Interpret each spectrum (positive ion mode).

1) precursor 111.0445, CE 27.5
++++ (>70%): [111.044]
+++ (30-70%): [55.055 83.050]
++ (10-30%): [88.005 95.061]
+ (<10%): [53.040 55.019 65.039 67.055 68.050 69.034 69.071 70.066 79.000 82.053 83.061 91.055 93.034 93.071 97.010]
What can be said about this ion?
Likely formula C6H6O2 ([M+H]+, ion C6H7O2+).
Peak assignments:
  53.040 = C4H5+
  55.019 = C3H3O+
  55.055 = C4H7+
  65.039 = C5H5+
  69.034 = C4H5O+
  83.050 = C5H7O+
  111.044 = C6H7O2+ (precursor)
Possible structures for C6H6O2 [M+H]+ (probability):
  5-Methylfurfural, Cc1ccc(C=O)o1, p=27%
  Hydroquinone, Oc1ccc(O)cc1, p=7%
  2H-pyran-4-carbaldehyde, O=CC1=CCOC=C1, p=3%
  none of these, p=63%

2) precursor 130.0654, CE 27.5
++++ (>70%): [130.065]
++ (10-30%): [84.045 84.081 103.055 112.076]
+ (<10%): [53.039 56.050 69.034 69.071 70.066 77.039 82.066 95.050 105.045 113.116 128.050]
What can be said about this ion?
Tentative composition C9H8N+. This spectrum alone may not be enough to confirm it.

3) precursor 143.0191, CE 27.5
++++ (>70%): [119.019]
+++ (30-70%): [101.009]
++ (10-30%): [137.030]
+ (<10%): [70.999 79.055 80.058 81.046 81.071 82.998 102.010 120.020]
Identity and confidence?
Likely magnesium adduct ion: MgC4H7O4+.

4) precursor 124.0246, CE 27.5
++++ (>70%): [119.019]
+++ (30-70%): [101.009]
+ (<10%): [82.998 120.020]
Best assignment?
Likely magnesium adduct ion: MgC4H6NO2+.

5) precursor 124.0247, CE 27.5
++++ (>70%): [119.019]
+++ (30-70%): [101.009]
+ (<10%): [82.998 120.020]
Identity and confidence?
Likely magnesium adduct ion: MgC4H6NO2+.

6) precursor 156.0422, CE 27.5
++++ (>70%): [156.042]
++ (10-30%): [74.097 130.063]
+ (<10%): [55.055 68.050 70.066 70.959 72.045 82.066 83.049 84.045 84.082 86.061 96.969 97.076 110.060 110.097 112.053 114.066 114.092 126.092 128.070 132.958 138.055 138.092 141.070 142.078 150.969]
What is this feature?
Losses from the precursor: CO2 to 112.053, C3H9N to 96.969. By mass alone: 84.045 C4H6NO+, 83.049 C5H7O+, 72.045 C3H6NO+, 68.050 C4H6N+. No confident formula. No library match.

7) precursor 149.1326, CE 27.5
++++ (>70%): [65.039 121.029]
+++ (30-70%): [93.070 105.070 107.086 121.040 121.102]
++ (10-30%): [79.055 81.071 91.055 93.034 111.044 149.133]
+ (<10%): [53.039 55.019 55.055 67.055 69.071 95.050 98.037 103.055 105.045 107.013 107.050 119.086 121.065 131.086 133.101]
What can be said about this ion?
The ion is C11H17+.
Peak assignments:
  53.039 = C4H5+
  55.055 = C4H7+
  65.039 = C5H5+
  67.055 = C5H7+
  69.071 = C5H9+
  79.055 = C6H7+
  81.071 = C6H9+
  91.055 = C7H7+
  93.070 = C7H9+
  105.070 = C8H9+
  107.086 = C8H11+
  119.086 = C9H11+
  121.102 = C9H13+
  149.133 = C11H17+ (precursor)

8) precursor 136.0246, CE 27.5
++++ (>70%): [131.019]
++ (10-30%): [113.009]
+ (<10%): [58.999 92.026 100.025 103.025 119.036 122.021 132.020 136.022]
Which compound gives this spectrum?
Likely magnesium adduct ion: MgC5H6NO2+.

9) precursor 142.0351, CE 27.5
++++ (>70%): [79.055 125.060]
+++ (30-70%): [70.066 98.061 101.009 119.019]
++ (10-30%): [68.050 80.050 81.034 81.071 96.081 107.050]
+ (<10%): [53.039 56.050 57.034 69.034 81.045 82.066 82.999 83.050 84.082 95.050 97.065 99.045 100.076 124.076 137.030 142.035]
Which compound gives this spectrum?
No confident formula. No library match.

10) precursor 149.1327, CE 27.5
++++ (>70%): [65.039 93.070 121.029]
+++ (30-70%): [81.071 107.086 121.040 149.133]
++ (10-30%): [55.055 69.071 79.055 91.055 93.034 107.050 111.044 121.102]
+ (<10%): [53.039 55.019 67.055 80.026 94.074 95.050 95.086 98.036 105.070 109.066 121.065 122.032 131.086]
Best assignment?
The ion is C11H17+.
Peak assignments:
  53.039 = C4H5+
  55.055 = C4H7+
  65.039 = C5H5+
  67.055 = C5H7+
  69.071 = C5H9+
  79.055 = C6H7+
  81.071 = C6H9+
  91.055 = C7H7+
  93.070 = C7H9+
  95.086 = C7H11+
  105.070 = C8H9+
  107.086 = C8H11+
  121.102 = C9H13+
  149.133 = C11H17+ (precursor)

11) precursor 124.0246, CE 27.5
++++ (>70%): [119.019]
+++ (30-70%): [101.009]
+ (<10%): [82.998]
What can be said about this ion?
Likely magnesium adduct ion: MgC4H6NO2+.

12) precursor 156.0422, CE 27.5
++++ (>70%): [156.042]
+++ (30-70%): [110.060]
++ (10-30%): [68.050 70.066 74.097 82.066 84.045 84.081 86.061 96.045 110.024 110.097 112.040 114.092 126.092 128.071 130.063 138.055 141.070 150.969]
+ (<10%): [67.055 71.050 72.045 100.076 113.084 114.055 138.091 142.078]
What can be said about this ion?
By mass alone: 112.040 C5H6NO2+, 110.024 C5H4NO2+, 84.045 C4H6NO+, 72.045 C3H6NO+, 68.050 C4H6N+. Commonly read as 84.045 (glutamate or glutamine fragment), though other structures fit. No confident formula. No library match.

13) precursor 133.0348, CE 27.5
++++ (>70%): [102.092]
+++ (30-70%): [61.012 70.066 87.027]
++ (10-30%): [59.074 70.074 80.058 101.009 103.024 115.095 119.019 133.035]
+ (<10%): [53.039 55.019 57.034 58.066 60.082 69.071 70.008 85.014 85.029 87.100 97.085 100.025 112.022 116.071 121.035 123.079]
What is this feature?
Losses from the precursor: CH2O to 103.024, CH4O to 101.009. No confident formula. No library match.

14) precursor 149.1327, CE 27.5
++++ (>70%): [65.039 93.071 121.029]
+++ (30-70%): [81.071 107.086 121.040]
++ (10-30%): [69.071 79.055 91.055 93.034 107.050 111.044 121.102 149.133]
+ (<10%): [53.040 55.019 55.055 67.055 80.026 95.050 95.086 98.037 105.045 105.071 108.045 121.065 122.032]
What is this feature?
The ion is C11H17+.
Peak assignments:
  55.055 = C4H7+
  65.039 = C5H5+
  67.055 = C5H7+
  69.071 = C5H9+
  79.055 = C6H7+
  81.071 = C6H9+
  91.055 = C7H7+
  93.071 = C7H9+
  95.086 = C7H11+
  105.071 = C8H9+
  107.086 = C8H11+
  121.102 = C9H13+
  149.133 = C11H17+ (precursor)

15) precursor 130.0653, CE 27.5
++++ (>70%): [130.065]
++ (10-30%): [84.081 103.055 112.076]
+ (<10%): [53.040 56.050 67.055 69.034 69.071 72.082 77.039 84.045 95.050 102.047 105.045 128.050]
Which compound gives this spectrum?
Tentative composition C9H8N+. This spectrum alone may not be enough to confirm it.

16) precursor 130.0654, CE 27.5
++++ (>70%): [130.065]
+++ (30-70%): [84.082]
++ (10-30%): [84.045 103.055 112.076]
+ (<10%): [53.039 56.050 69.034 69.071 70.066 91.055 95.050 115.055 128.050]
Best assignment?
Tentative composition C9H8N+. This spectrum alone may not be enough to confirm it.

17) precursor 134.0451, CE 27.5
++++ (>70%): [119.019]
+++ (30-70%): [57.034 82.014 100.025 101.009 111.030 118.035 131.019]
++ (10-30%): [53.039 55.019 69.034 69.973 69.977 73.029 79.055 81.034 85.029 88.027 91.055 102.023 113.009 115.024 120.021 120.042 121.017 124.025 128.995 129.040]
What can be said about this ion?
By mass alone: 81.034 C5H5O+. No confident formula. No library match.

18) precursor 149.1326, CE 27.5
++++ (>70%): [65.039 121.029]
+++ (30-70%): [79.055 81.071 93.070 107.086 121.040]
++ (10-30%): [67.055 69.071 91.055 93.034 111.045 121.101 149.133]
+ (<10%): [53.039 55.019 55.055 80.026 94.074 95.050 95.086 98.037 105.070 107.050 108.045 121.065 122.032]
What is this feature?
The ion is C11H17+.
Peak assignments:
  53.039 = C4H5+
  55.055 = C4H7+
  65.039 = C5H5+
  67.055 = C5H7+
  69.071 = C5H9+
  79.055 = C6H7+
  81.071 = C6H9+
  91.055 = C7H7+
  93.070 = C7H9+
  95.086 = C7H11+
  105.070 = C8H9+
  107.086 = C8H11+
  121.101 = C9H13+
  149.133 = C11H17+ (precursor)

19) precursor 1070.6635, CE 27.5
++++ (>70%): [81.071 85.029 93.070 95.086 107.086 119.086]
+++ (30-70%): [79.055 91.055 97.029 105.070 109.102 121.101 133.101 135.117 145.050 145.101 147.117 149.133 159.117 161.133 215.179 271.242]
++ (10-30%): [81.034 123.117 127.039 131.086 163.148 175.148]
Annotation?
Tentative composition C56H96NO18+.
Peak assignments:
  79.055 = C6H7+
  81.034 = C5H5O+
  81.071 = C6H9+
  85.029 = C4H5O2+
  91.055 = C7H7+
  93.070 = C7H9+
  95.086 = C7H11+
  97.029 = C5H5O2+
  105.070 = C8H9+
  107.086 = C8H11+
  109.102 = C8H13+
  119.086 = C9H11+
  121.101 = C9H13+
  123.117 = C9H15+
  127.039 = C6H7O3+
  131.086 = C10H11+
  133.101 = C10H13+
  135.117 = C10H15+
  145.050 = C6H9O4+
  145.101 = C11H13+
  147.117 = C11H15+
  149.133 = C11H17+
  159.117 = C12H15+
  161.133 = C12H17+
  163.148 = C12H19+
  175.148 = C13H19+
  215.179 = C16H23+
  271.242 = C20H31+

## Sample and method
Source given for the study: Lycium chinense
Acquired on: Q Exactive
Data set: Reference metabolome of Lycium chinense, several tissues, redundant spectra removed
